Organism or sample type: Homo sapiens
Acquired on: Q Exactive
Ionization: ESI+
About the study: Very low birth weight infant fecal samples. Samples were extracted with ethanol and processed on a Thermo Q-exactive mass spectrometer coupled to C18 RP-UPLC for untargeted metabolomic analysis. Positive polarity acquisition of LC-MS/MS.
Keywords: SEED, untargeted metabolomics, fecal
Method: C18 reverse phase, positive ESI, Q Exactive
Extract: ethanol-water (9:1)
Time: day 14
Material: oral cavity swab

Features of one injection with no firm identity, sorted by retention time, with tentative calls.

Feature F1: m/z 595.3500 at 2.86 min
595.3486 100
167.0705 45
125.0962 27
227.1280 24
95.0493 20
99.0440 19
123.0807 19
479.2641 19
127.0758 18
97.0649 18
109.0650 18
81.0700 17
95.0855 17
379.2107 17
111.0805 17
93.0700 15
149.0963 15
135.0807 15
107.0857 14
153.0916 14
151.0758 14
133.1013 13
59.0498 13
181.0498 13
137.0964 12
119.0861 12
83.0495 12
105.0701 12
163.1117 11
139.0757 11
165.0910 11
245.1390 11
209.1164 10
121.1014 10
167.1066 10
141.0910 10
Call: Fragments with one fitting formula: 153.0916 C9H13O2+, 149.0963 C10H13O+, 137.0964 C9H13O+, 135.0807 C9H11O+, 133.1013 C10H13+, 127.0758 C7H11O2+, 125.0962 C8H13O+, 121.1014 C9H13+, 119.0861 C9H11+, 111.0805 C7H11O+, 109.0650 C7H9O+, 107.0857 C8H11+, 105.0701 C8H9+, 99.0440 C5H7O2+, 97.0649 C6H9O+, 95.0855 C7H11+, 95.0493 C6H7O+, 93.0700 C7H9+, 83.0495 C5H7O+, 81.0700 C6H9+, 59.0498 C3H7O+. Tentative formulas, best first: C32H51O10+ (100% of fragment height). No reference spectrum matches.

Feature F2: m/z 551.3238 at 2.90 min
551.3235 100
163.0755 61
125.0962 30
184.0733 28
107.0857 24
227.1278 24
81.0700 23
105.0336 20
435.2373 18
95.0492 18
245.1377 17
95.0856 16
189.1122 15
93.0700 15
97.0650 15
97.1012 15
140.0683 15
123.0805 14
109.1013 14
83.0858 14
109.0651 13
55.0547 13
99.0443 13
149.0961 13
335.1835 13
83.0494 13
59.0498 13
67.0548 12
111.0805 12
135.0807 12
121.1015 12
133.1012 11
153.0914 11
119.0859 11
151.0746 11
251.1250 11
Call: Fragments with one fitting formula: 149.0961 C10H13O+, 135.0807 C9H11O+, 133.1012 C10H13+, 125.0962 C8H13O+, 121.1015 C9H13+, 119.0859 C9H11+, 111.0805 C7H11O+, 109.1013 C8H13+, 109.0651 C7H9O+, 107.0857 C8H11+, 99.0443 C5H7O2+, 97.1012 C7H13+, 97.0650 C6H9O+, 95.0856 C7H11+, 95.0492 C6H7O+, 93.0700 C7H9+, 83.0858 C6H11+, 83.0494 C5H7O+, 81.0700 C6H9+, 67.0548 C5H7+, 59.0498 C3H7O+, 55.0547 C4H7+. Tentative formulas, best first: C30H47O9+ (96% of fragment height). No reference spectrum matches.

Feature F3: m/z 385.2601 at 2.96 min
293.2110 100 C18H29O3+ (loss of C3H8O3)
109.1013 80 C8H13+
95.0857 67 C7H11+
67.0546 56 C5H7+
125.0963 54 C8H13O+
71.0859 51 C5H11+
99.0806 46 C6H11O+
173.1177 44 C9H17O3+
81.0701 43 C6H9+
97.1013 40 C7H13+
93.0700 39 C7H9+
229.1435 38 C12H21O4+
83.0857 37 C6H11+
275.2003 37 C18H27O2+
107.0857 35 C8H11+
193.1225 33 C12H17O2+
155.1068 33 C9H15O2+
163.1119 32 C11H15O+
139.1119 32 C9H15O+
95.0493 30 C6H7O+
151.1120 30 C10H15O+
189.1124 28 C9H17O4+
55.0548 26 C4H7+
385.2594 26 precursor
119.0857 25 C9H11+
81.0337 25 C5H5O+
79.0545 25 C6H7+
111.0806 24 C7H11O+
121.1013 24 C9H13+
137.0962 22 C9H13O+
294.2142 22
83.0494 21 C5H7O+
69.0702 21 C5H9+
133.1013 21 C10H13+
367.2493 20 C21H35O5+ (loss of H2O)
211.1332 20 C12H19O3+
Call: A weak lead: MG 18:3;O2, C21H36O6, [M+H]+. (p = 0.61)

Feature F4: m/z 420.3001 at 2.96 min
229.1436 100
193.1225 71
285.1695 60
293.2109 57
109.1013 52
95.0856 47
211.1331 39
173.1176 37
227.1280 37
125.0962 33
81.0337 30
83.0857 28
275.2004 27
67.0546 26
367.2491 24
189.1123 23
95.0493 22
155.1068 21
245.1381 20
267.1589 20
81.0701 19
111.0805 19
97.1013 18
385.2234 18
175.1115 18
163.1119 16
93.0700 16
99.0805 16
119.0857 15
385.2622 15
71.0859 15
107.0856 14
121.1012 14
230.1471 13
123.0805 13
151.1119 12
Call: Mass differences fit H2O + NH3 to 385.2622. Fragments with one fitting formula: 173.1176 C9H17O3+, 163.1119 C11H15O+, 155.1068 C9H15O2+, 151.1119 C10H15O+, 125.0962 C8H13O+, 121.1012 C9H13+, 119.0857 C9H11+, 111.0805 C7H11O+, 109.1013 C8H13+, 107.0856 C8H11+, 99.0805 C6H11O+, 97.1013 C7H13+, 95.0856 C7H11+, 95.0493 C6H7O+, 93.0700 C7H9+, 83.0857 C6H11+, 81.0701 C6H9+, 81.0337 C5H5O+, 71.0859 C5H11+, 67.0546 C5H7+. No confident formula. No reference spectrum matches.

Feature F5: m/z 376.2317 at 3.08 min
99.0442 100 C5H7O2+
155.1068 78 C9H15O2+
125.0963 75 C8H13O+
95.0856 61 C7H11+
123.0806 52
107.0857 50 C8H11+
71.0495 45 C4H7O+
187.0968 44 C9H15O4+
153.0912 44 C9H13O2+
81.0701 44 C6H9+
93.0700 43 C7H9+
109.1013 42 C8H13+
189.1125 38 C9H17O4+
149.0964 37 C10H13O+
227.1277 34 C12H19O4+
59.0496 34 C3H7O+
119.0857 33 C9H11+
135.0806 32 C9H11O+
121.1012 30 C9H13+
141.0911 29 C8H13O2+
99.0806 28 C6H11O+
163.1119 28 C11H15O+
97.1013 27 C7H13+
137.0964 27 C9H13O+
109.0649 26 C7H9O+
133.1012 26 C10H13+
111.0805 26 C7H11O+
127.1118 25 C8H15O+
151.0757 25 C9H11O2+
67.0546 24 C5H7+
191.1067 23 C12H15O2+
83.0493 23 C5H7O+
85.0649 23 C5H9O+
101.0599 23 C5H9O2+
169.0864 23 C9H13O3+
171.1019 22 C9H15O3+
Call: Tentative composition C18H34NO7+. This scan alone may not settle the call. (p = 0.68)

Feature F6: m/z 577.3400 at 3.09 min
577.3397 100 precursor
125.0962 69 C8H13O+
227.1279 40 C12H19O4+
59.0496 38 C3H7O+
95.0857 34 C7H11+
81.0700 33 C6H9+
97.1013 33 C7H13+
189.1122 32 C9H17O4+
107.0856 30 C8H11+
245.1378 30 C12H21O5+
111.0806 30 C7H11O+
123.0805 28
83.0494 27 C5H7O+
109.0649 25 C7H9O+
93.0700 23 C7H9+
83.0856 23 C6H11+
99.0442 22 C5H7O2+
97.0649 21 C6H9O+
153.0913 20 C9H13O2+
95.0492 19 C6H7O+
149.0963 19 C10H13O+
109.1012 18 C8H13+
213.1119 18 C11H17O4+
165.0918 18 C10H13O2+
121.1010 18 C9H13+
71.0496 18 C4H7O+
143.1069 17 C8H15O2+
133.1014 17 C10H13+
85.0648 17 C5H9O+
67.0546 17 C5H7+
55.0548 17 C4H7+
139.0754 17 C8H11O2+
137.0961 16 C9H13O+
157.0861 16 C8H13O3+
151.0758 16 C9H11O2+
141.0909 15 C8H13O2+
Call: Tentative composition C32H49O9+. This scan alone may not settle the call. (p = 0.65)

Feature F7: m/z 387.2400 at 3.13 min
125.0963 100 C8H13O+
189.1123 85 C9H17O4+
97.1013 62 C7H13+
107.0856 42 C8H11+
81.0701 36 C6H9+
95.0856 34 C7H11+
123.0805 33
183.1019 32 C10H15O3+
99.0442 30 C5H7O2+
141.0911 27 C8H13O2+
93.0700 26 C7H9+
153.0912 26 C9H13O2+
83.0857 26 C6H11+
169.0862 25 C9H13O3+
55.0548 24 C4H7+
109.1013 24 C8H13+
67.0546 23 C5H7+
121.1013 23 C9H13+
165.0912 21 C10H13O2+
95.0493 21 C6H7O+
111.0805 21 C7H11O+
227.1280 20 C12H19O4+
143.1069 19 C8H15O2+
99.0805 19 C6H11O+
133.1013 19 C10H13+
163.1119 19 C11H15O+
79.0545 18 C6H7+
151.0756 18 C9H11O2+
171.1017 18 C9H15O3+
119.0856 17 C9H11+
97.0649 17 C6H9O+
109.0650 17 C7H9O+
135.0804 17 C9H11O+
85.0650 17 C5H9O+
149.0963 16 C10H13O+
71.0495 16 C4H7O+
Call: Tentative composition C20H35O7+. (p = 0.76)

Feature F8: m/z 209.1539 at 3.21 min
95.0492 100 C6H7O+
187.0699 79
196.0752 77
151.1119 71 C10H15O+ (loss of C3H6O)
169.0594 70
178.0648 32
123.0805 25
99.0441 23 C5H7O2+
99.0805 19 C6H11O+
93.0700 19 C7H9+
209.1537 18 precursor
133.1013 17 C10H13+ (loss of C3H8O2)
95.0856 17 C7H11+
107.0857 16 C8H11+
71.0495 16 C4H7O+
81.0701 14 C6H9+
71.0859 14 C5H11+
121.1013 11 C9H13+ (loss of C4H8O2)
163.1119 11 C11H15O+ (loss of C2H6O)
149.0600 11
109.1013 11 C8H13+
173.1330 11 C13H17+ (loss of 2 H2O)
109.0649 10 C7H9O+
145.1015 10 C11H13+ (loss of C2H8O2)
149.0963 10 C10H13O+ (loss of C3H8O)
123.1169 10 C9H15+ (loss of C4H6O2)
146.0307 10
119.0857 10 C9H11+ (loss of C4H10O2)
153.0912 10 C9H13O2+ (loss of C4H8)
191.1435 9 C13H19O+ (loss of H2O)
121.0649 9 C8H9O+ (loss of C5H12O)
135.0805 9 C9H11O+ (loss of C4H10O)
131.0857 9 C10H11+ (loss of C3H10O2)
149.1326 9 C11H17+ (loss of C2H4O2)
105.0700 9 C8H9+
191.1072 8
Call: C13H21O2+; most likely C13H20O2 as [M+H]+. No structure assigned. (p = 0.88)

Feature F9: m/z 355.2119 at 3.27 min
167.1069 100 C10H15O2+
107.0856 84 C8H11+
125.0962 23 C8H13O+
93.0700 22 C7H9+
189.1123 21 C9H17O4+
149.0599 20 C9H9O2+
121.1013 20 C9H13+
149.0963 18 C10H13O+
81.0701 17 C6H9+
95.0856 17 C7H11+
97.1012 16 C7H13+
109.1013 13 C8H13+
67.0546 12 C5H7+
111.0805 12 C7H11O+
99.0805 12 C6H11O+
277.2160 11 C18H29O2+ (loss of CH2O4)
71.0859 11 C5H11+
83.0857 10 C6H11+
151.1119 10 C10H15O+
168.1103 10
99.0442 9 C5H7O2+
123.0805 9
133.1014 9 C10H13+
109.0649 9 C7H9O+
355.2094 8 precursor
153.0912 8 C9H13O2+
105.0699 8 C8H9+
119.0858 8 C9H11+
95.0492 8 C6H7O+
55.0548 8 C4H7+
165.1277 7 C11H17O+
155.1071 7 C9H15O2+
79.0544 7 C6H7+
137.0964 7 C9H13O+
295.2261 7
97.0649 7 C6H9O+
Call: C19H31O6+; most likely C19H30O6 as [M+H]+. No structure assigned. (p = 0.86)

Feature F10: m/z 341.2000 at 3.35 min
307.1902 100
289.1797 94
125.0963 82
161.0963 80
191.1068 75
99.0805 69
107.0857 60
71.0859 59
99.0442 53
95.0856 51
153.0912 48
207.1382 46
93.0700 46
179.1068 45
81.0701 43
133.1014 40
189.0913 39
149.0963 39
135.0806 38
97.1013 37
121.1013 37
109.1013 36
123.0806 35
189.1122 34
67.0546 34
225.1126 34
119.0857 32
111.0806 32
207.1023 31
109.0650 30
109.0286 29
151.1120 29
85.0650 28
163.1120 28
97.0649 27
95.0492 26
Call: Fragments with one fitting formula: 163.1120 C11H15O+, 151.1120 C10H15O+, 149.0963 C10H13O+, 135.0806 C9H11O+, 133.1014 C10H13+, 125.0963 C8H13O+, 121.1013 C9H13+, 119.0857 C9H11+, 111.0806 C7H11O+, 109.1013 C8H13+, 109.0650 C7H9O+, 109.0286 C6H5O2+, 107.0857 C8H11+, 99.0805 C6H11O+, 99.0442 C5H7O2+, 97.1013 C7H13+, 97.0649 C6H9O+, 95.0856 C7H11+, 95.0492 C6H7O+, 93.0700 C7H9+, 85.0650 C5H9O+, 81.0701 C6H9+, 71.0859 C5H11+, 67.0546 C5H7+. No confident formula. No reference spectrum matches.

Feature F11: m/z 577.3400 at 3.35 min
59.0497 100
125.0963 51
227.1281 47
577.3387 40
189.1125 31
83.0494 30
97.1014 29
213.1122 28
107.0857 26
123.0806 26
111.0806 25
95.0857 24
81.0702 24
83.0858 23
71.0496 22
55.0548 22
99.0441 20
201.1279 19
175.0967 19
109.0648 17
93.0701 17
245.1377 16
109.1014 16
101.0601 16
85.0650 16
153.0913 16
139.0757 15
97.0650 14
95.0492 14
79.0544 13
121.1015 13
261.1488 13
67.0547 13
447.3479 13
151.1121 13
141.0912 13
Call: Tentative formulas, best first: C29H53O9S+ (100% of fragment height). Under C29H53O9S+: fragment formulas: 447.3479 C28H47O4+, 261.1488 C16H21O3+, 245.1377 C12H21O5+, 227.1281 C12H19O4+, 213.1122 C11H17O4+, 201.1279 C14H17O+, 189.1125 C9H17O4+, 175.0967 C8H15O4+, 153.0913 C9H13O2+, 151.1121 C10H15O+, 141.0912 C8H13O2+, 139.0757 C8H11O2+, 125.0963 C8H13O+, 121.1015 C9H13+, 111.0806 C7H11O+, 109.1014 C8H13+, 109.0648 C7H9O+, 107.0857 C8H11+, 101.0601 C5H9O2+, 99.0441 C5H7O2+, 97.1014 C7H13+, 97.0650 C6H9O+, 95.0857 C7H11+, 95.0492 C6H7O+, 93.0701 C7H9+, 85.0650 C5H9O+, 83.0858 C6H11+, 83.0494 C5H7O+, 81.0702 C6H9+, 79.0544 C6H7+, 71.0496 C4H7O+, 67.0547 C5H7+, 59.0497 C3H7O+, 55.0548 C4H7+. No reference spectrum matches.

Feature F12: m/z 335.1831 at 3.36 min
335.1823 100 precursor
301.2010 25
83.0857 21 C6H11+
211.0942 20 C9H16NaO4+
81.0701 20 C6H9+
111.0805 18 C7H11O+
125.0963 18 C8H13O+
95.0857 18 C7H11+
175.0970 18 C8H15O4+
99.0806 17 C6H11O+
71.0859 17 C5H11+
129.0911 17 C7H13O2+
93.0700 15 C7H9+
107.0856 13 C8H11+
317.2102 12
123.0806 12
109.1013 12 C8H13+
85.0649 11 C5H9O+
69.0702 10 C5H9+
99.0442 10 C5H7O2+
173.1173 10 C9H17O3+
57.0703 9 C4H9+
119.0857 9 C9H11+
157.0859 8 C8H13O3+
121.1013 8 C9H13+
67.0546 8 C5H7+
109.0650 8 C7H9O+
133.1014 8 C10H13+
151.1118 8 C10H15O+
149.0963 8 C10H13O+
105.0701 7 C8H9+
55.0548 7 C4H7+
97.0648 7 C6H9O+
97.1012 7 C7H13+
95.0492 7 C6H7O+
317.1742 7 C17H26NaO4+ (loss of H2O)
Call: C17H28NaO5+; most likely C17H28O5 as [M+Na]+. No structure assigned. This scan alone may not settle the call. (p = 0.77)

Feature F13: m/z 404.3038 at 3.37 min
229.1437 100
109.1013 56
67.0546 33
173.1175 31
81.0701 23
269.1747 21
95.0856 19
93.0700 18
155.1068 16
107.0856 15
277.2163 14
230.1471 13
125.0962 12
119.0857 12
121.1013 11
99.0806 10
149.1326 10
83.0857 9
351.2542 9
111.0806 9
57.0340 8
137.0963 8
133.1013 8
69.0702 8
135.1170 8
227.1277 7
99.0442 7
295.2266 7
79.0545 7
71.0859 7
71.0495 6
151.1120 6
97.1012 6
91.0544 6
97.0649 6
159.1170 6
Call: Fragments with one fitting formula: 173.1175 C9H17O3+, 159.1170 C12H15+, 155.1068 C9H15O2+, 151.1120 C10H15O+, 149.1326 C11H17+, 137.0963 C9H13O+, 135.1170 C10H15+, 133.1013 C10H13+, 125.0962 C8H13O+, 121.1013 C9H13+, 119.0857 C9H11+, 111.0806 C7H11O+, 109.1013 C8H13+, 107.0856 C8H11+, 99.0806 C6H11O+, 99.0442 C5H7O2+, 97.1012 C7H13+, 97.0649 C6H9O+, 95.0856 C7H11+, 93.0700 C7H9+, 91.0544 C7H7+, 83.0857 C6H11+, 81.0701 C6H9+, 79.0545 C6H7+, 71.0859 C5H11+, 71.0495 C4H7O+, 69.0702 C5H9+, 67.0546 C5H7+, 57.0340 C3H5O+. No confident formula. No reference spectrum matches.

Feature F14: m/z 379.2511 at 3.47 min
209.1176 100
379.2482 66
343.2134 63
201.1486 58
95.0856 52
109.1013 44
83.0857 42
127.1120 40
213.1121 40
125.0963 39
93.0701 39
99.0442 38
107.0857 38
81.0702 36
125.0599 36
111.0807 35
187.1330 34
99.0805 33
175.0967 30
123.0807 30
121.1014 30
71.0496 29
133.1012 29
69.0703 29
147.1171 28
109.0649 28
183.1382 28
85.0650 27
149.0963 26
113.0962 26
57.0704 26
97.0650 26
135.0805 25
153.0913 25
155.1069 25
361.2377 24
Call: Fragments with one fitting formula: 155.1069 C9H15O2+, 149.0963 C10H13O+, 147.1171 C11H15+, 135.0805 C9H11O+, 133.1012 C10H13+, 127.1120 C8H15O+, 125.0963 C8H13O+, 125.0599 C7H9O2+, 121.1014 C9H13+, 113.0962 C7H13O+, 111.0807 C7H11O+, 109.1013 C8H13+, 109.0649 C7H9O+, 107.0857 C8H11+, 99.0805 C6H11O+, 99.0442 C5H7O2+, 97.0650 C6H9O+, 95.0856 C7H11+, 93.0701 C7H9+, 85.0650 C5H9O+, 83.0857 C6H11+, 81.0702 C6H9+, 71.0496 C4H7O+, 69.0703 C5H9+, 57.0704 C4H9+. No confident formula. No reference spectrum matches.

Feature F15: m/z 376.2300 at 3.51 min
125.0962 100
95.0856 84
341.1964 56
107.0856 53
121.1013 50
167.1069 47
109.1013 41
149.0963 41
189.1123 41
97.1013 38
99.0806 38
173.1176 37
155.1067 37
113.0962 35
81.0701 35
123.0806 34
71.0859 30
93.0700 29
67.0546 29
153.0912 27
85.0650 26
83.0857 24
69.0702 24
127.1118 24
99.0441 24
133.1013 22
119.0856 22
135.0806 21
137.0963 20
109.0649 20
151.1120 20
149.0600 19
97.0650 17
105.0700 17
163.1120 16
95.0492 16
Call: Fragments with one fitting formula: 173.1176 C9H17O3+, 163.1120 C11H15O+, 155.1067 C9H15O2+, 151.1120 C10H15O+, 149.0963 C10H13O+, 137.0963 C9H13O+, 135.0806 C9H11O+, 133.1013 C10H13+, 127.1118 C8H15O+, 125.0962 C8H13O+, 121.1013 C9H13+, 119.0856 C9H11+, 113.0962 C7H13O+, 109.1013 C8H13+, 109.0649 C7H9O+, 107.0856 C8H11+, 105.0700 C8H9+, 99.0806 C6H11O+, 99.0441 C5H7O2+, 97.1013 C7H13+, 97.0650 C6H9O+, 95.0856 C7H11+, 95.0492 C6H7O+, 93.0700 C7H9+, 85.0650 C5H9O+, 83.0857 C6H11+, 81.0701 C6H9+, 71.0859 C5H11+, 69.0702 C5H9+, 67.0546 C5H7+. No confident formula. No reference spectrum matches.
